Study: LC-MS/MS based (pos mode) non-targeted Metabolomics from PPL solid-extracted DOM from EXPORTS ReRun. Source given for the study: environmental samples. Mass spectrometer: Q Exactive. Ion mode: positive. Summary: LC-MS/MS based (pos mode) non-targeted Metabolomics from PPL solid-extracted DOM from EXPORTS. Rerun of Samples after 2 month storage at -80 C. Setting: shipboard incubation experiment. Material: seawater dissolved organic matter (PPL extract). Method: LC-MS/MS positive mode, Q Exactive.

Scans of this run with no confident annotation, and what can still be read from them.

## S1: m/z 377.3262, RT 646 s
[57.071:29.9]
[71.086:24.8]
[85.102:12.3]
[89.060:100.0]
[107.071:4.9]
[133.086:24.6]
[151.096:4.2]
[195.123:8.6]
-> [M+H]+ of C21H44O5; a weak lead is 2-[2-[2-(2-tridecoxyethoxy)ethoxy]ethoxy]ethanol, CCCCCCCCCCCCCOCCOCCOCCOCCO or something close to it. Class: Organooxygen compounds.
Possible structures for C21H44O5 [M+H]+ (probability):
  0.58 2-[2-[2-(2-tridecoxyethoxy)ethoxy]ethoxy]ethanol, CCCCCCCCCCCCCOCCOCCOCCOCCO
  0.42 none of these
Peaks:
  195.123 C8H19O5+
  151.096 C6H15O4+
  107.071 C4H11O3+
  85.102 C6H13+
  71.086 C5H11+
  57.071 C4H9+

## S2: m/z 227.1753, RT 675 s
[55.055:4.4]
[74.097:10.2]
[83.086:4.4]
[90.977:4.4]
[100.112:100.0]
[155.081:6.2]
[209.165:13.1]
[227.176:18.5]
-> Likely formula C12H22N2O2 ([M+H]+, ion C12H23N2O2+).
Possible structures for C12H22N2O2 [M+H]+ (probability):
  0.37 1,8-diazacyclotetradecane-2,7-dione, O=C1CCCCC(=O)NCCCCCCN1
  0.63 none of these
Peaks:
  227.176 C12H23N2O2+ (precursor)
  209.165 C12H21N2O+
  155.081 C7H11N2O2+
  100.112 C6H14N+
  83.086 C6H11+
  74.097 C4H12N+
  55.055 C4H7+

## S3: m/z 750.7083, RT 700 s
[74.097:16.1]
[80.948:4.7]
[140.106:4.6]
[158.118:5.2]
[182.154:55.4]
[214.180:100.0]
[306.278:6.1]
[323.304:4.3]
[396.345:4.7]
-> Low-mass fragments fit 158.118 C8H16NO2+. Ranked ion formulas (unconfirmed): C46H92N3O4+, score 0.12.

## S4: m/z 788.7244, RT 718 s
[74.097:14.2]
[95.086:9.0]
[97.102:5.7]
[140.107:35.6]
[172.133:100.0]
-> Low-mass fragments fit 172.133 C9H18NO2+, 140.107 C8H14NO+, 97.102 C7H13+, 95.086 C7H11+, 74.097 C4H12N+.

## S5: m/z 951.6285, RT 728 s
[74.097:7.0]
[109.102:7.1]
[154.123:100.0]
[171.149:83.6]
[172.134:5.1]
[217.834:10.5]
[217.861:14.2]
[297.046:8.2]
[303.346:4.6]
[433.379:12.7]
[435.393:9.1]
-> Low-mass fragments fit 172.134 C9H18NO2+, 154.123 C9H16NO+, 109.102 C8H13+, 74.097 C4H12N+.

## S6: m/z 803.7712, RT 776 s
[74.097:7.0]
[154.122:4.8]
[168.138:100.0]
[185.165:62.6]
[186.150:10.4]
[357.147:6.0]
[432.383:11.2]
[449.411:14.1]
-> Low-mass fragments fit 168.138 C10H18NO+, 74.097 C4H12N+.
